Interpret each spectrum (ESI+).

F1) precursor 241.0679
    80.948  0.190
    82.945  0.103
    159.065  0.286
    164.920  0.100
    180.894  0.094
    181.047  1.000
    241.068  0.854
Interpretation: Fragments with one fitting formula: 159.065 C7H11O4+. RT = 36 s

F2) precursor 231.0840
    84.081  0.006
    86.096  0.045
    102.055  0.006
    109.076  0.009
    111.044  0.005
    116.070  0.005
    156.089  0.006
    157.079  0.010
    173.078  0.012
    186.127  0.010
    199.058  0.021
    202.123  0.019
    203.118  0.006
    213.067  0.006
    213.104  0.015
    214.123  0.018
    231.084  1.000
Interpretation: Fragments with one fitting formula: 109.076 C6H9N2+, 102.055 C4H8NO2+, 84.081 C5H10N+. RT = 39 s

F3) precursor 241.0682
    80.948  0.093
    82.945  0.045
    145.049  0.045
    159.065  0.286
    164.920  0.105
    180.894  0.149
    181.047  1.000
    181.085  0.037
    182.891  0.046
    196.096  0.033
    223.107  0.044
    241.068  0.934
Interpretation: Fragments with one fitting formula: 159.065 C7H11O4+. RT = 43 s

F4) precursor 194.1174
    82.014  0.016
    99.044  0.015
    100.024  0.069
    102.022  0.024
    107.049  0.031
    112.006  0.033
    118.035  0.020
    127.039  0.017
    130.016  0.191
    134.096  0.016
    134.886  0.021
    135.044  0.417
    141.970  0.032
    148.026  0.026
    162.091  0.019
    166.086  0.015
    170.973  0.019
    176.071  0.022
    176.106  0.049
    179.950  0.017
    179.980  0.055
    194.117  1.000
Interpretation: Fragments with one fitting formula: 107.049 C7H7O+. RT = 45 s

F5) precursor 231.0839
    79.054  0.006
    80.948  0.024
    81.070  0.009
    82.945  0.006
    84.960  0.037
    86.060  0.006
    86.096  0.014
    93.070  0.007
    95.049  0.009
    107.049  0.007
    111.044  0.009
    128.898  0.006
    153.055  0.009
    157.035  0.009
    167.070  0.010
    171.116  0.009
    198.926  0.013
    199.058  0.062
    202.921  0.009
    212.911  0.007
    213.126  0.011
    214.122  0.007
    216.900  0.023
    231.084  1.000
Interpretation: Fragments with one fitting formula: 171.116 C13H15+, 107.049 C7H7O+, 95.049 C6H7O+, 93.070 C7H9+, 86.060 C4H8NO+, 81.070 C6H9+, 79.054 C6H7+. RT = 46 s

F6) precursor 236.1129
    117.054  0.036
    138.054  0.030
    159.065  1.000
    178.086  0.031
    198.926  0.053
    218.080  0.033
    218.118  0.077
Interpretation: Fragments with one fitting formula: 159.065 C7H11O4+. RT = 47 s

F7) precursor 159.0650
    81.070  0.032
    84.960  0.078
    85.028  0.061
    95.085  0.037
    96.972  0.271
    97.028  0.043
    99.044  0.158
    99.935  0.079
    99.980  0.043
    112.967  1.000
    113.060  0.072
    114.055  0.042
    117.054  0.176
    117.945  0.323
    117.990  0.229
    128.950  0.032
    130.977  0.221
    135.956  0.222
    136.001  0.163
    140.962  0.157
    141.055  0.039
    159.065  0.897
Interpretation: Fragments with one fitting formula: 117.054 C5H9O3+, 113.060 C6H9O2+, 99.044 C5H7O2+, 85.028 C4H5O2+. RT = 49 s

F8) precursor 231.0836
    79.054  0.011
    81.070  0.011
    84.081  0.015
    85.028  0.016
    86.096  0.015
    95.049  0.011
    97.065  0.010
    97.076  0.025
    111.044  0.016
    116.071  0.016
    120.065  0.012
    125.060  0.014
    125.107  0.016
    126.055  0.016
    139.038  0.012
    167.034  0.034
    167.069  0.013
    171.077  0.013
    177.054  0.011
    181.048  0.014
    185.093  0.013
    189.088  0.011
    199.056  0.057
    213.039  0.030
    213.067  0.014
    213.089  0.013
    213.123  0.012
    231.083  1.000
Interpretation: Fragments with one fitting formula: 126.055 C6H8NO2+, 120.065 C4H10NO3+, 97.076 C5H9N2+, 95.049 C6H7O+, 84.081 C5H10N+, 81.070 C6H9+, 79.054 C6H7+. Often a marker: 84.081 (lysine or pipecolate immonium); isomers are possible. RT = 51 s
